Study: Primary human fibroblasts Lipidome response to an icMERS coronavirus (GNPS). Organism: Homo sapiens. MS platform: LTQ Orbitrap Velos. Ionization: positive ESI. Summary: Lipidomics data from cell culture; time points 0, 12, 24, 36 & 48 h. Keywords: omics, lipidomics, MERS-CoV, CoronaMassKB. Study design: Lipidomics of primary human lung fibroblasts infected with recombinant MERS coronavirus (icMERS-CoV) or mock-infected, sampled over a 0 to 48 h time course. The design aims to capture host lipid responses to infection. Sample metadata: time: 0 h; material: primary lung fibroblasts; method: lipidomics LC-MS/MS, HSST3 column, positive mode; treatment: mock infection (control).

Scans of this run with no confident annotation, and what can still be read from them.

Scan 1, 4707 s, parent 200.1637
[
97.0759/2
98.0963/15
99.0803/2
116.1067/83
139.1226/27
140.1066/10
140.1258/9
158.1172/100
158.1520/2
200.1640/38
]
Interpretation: C11H22NO2+; most likely C11H21NO2 as [M+H]+. No structure assigned.
Assigned peaks: 200.1640 = precursor; 158.1172 = C8H16NO2+ (loss of C3H6); 140.1066 = C8H14NO+ (loss of C3H8O); 116.1067 = C6H14NO+ (loss of C5H8O); 98.0963 = C6H12N+

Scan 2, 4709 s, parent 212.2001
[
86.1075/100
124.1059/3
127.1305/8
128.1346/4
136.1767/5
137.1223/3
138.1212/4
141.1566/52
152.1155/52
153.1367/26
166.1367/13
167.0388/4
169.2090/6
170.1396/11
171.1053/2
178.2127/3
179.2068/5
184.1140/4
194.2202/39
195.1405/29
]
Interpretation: Tentative composition C13H26NO+. Much of the strong signal is not assigned to this ion.

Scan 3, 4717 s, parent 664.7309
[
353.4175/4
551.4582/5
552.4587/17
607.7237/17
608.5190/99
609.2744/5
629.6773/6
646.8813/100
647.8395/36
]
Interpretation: Likely inorganic or metal-containing ion.

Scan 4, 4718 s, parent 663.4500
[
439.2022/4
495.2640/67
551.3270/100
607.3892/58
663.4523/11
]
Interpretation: Likely Tris(2,4-di-tert-butylphenyl)phosphate, CC(C)(C)c1ccc(OP(=O)(Oc2ccc(C(C)(C)C)cc2C(C)(C)C)Oc2ccc(C(C)(C)C)cc2C(C)(C)C)c(C(C)(C)C)c1 or a close isomer (C42H63O4P, [M+H]+). Class: Organic phosphoric acids and derivatives.
Assigned peaks: 663.4523 = precursor; 607.3892 = C38H56O4P+ (loss of C4H8); 551.3270 = C34H48O4P+; 495.2640 = C30H40O4P+; 439.2022 = C26H32O4P+
Ranked candidates for C42H63O4P [M+H]+: Tris(2,4-di-tert-butylphenyl)phosphate, CC(C)(C)c1ccc(OP(=O)(Oc2ccc(C(C)(C)C)cc2C(C)(C)C)Oc2ccc(C(C)(C)C)cc2C(C)(C)C)c(C(C)(C)C)c1 0.49; tris(3,5-ditert-butylphenyl) phosphate, CC(C)(C)c1cc(OP(=O)(Oc2cc(C(C)(C)C)cc(C(C)(C)C)c2)Oc2cc(C(C)(C)C)cc(C(C)(C)C)c2)cc(C(C)(C)C)c1 0.04; none of these 0.47

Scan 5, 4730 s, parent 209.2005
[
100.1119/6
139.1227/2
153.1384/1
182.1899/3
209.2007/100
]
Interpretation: C13H25N2+; most likely C13H24N2 as [M+H]+. No structure assigned.
Assigned peaks: 209.2007 = precursor; 182.1899 = C12H24N+ (loss of HCN); 153.1384 = C9H17N2+ (loss of C4H8); 139.1227 = C8H15N2+ (loss of C5H10); 100.1119 = C6H14N+

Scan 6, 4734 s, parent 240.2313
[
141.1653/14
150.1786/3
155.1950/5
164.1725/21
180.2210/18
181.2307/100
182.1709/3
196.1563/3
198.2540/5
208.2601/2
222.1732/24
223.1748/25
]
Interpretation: Tentative composition C15H30NO+. This scan alone may not settle the call. Much of the strong signal is not assigned to this ion.

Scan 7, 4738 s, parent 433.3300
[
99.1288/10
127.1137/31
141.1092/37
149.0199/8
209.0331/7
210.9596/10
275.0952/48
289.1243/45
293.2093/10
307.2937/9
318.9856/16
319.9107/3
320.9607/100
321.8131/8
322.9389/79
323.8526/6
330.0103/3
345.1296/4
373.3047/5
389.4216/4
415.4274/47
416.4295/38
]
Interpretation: Tentative composition C27H45O4+. Much of the strong signal is not assigned to this ion.

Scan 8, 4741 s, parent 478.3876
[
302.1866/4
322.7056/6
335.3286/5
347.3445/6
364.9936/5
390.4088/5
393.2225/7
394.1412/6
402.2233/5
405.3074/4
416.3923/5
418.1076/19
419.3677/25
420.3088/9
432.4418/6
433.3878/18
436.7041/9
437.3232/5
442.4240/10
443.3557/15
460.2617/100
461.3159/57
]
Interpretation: Tentative composition C29H52NO4+. This scan alone may not settle the call. Much of the strong signal is not assigned to this ion.

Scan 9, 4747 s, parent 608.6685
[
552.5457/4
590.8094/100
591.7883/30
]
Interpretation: Tentative composition C41H86NO+.

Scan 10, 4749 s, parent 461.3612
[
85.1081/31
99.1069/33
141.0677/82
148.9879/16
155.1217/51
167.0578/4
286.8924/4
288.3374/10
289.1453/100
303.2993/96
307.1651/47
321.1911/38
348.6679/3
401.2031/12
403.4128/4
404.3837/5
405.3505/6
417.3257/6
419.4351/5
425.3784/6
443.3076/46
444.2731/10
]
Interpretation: Tentative composition C29H49O4+. This scan alone may not settle the call. Much of the strong signal is not assigned to this ion.

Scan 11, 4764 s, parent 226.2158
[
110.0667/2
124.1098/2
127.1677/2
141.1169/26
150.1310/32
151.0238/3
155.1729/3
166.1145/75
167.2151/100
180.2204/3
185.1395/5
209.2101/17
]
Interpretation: Tentative composition C14H28NO+. This scan alone may not settle the call. Much of the strong signal is not assigned to this ion.

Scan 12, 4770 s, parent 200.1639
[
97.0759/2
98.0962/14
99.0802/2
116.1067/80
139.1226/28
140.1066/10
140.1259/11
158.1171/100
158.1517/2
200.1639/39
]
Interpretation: C11H22NO2+; most likely C11H21NO2 as [M+H]+. No structure assigned.
Assigned peaks: 200.1639 = precursor; 158.1171 = C8H16NO2+ (loss of C3H6); 140.1066 = C8H14NO+ (loss of C3H8O); 116.1067 = C6H14NO+ (loss of C5H8O); 98.0962 = C6H12N+

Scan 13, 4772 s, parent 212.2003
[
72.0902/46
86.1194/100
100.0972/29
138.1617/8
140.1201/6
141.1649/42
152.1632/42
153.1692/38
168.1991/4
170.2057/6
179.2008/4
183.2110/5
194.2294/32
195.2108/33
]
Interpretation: Tentative composition C13H26NO+. Much of the strong signal is not assigned to this ion.

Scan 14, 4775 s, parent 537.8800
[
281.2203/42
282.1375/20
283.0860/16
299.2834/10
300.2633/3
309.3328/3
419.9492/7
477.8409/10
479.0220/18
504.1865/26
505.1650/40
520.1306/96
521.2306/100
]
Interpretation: Likely inorganic or metal-containing ion. This scan alone may not settle the call.

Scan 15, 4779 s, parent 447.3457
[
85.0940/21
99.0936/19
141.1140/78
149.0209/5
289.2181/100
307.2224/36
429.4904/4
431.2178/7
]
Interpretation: Tentative composition C28H47O4+. Much of the strong signal is not assigned to this ion.

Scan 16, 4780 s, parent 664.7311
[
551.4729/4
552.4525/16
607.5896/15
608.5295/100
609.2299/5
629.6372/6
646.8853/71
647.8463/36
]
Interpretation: Likely inorganic or metal-containing ion.

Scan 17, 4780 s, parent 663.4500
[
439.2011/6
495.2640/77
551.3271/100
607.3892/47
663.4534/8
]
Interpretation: Likely Tris(2,4-di-tert-butylphenyl)phosphate, CC(C)(C)c1ccc(OP(=O)(Oc2ccc(C(C)(C)C)cc2C(C)(C)C)Oc2ccc(C(C)(C)C)cc2C(C)(C)C)c(C(C)(C)C)c1 or a close isomer (C42H63O4P, [M+H]+). Class: Organic phosphoric acids and derivatives.
Assigned peaks: 663.4534 = precursor; 607.3892 = C38H56O4P+ (loss of C4H8); 551.3271 = C34H48O4P+; 495.2640 = C30H40O4P+; 439.2011 = C26H32O4P+
Ranked candidates for C42H63O4P [M+H]+: Tris(2,4-di-tert-butylphenyl)phosphate, CC(C)(C)c1ccc(OP(=O)(Oc2ccc(C(C)(C)C)cc2C(C)(C)C)Oc2ccc(C(C)(C)C)cc2C(C)(C)C)c(C(C)(C)C)c1 0.49; tris(3,5-ditert-butylphenyl) phosphate, CC(C)(C)c1cc(OP(=O)(Oc2cc(C(C)(C)C)cc(C(C)(C)C)c2)Oc2cc(C(C)(C)C)cc(C(C)(C)C)c2)cc(C(C)(C)C)c1 0.04; none of these 0.47

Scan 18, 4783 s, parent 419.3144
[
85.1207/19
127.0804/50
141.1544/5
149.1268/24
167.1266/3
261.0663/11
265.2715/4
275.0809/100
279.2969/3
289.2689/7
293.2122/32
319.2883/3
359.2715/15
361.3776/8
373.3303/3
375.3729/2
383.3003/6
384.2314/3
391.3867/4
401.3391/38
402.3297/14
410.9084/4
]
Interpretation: Tentative composition C26H43O4+. This scan alone may not settle the call. Much of the strong signal is not assigned to this ion.

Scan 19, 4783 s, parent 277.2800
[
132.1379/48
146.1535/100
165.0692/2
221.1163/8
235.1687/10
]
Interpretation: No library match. Formula: undetermined.

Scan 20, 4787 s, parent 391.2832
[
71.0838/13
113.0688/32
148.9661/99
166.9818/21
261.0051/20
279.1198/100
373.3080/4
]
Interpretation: Tentative composition C24H39O4+. This scan alone may not settle the call. Much of the strong signal is not assigned to this ion.

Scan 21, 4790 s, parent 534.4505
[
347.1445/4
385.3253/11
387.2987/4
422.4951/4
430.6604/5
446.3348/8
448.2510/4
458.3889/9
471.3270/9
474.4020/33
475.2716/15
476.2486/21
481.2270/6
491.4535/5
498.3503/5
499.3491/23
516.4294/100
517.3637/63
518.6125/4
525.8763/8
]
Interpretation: Tentative composition C33H60NO4+. This scan alone may not settle the call.

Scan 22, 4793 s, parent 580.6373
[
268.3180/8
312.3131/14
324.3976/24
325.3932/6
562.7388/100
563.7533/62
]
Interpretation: Likely inorganic or metal-containing ion. This scan alone may not settle the call.
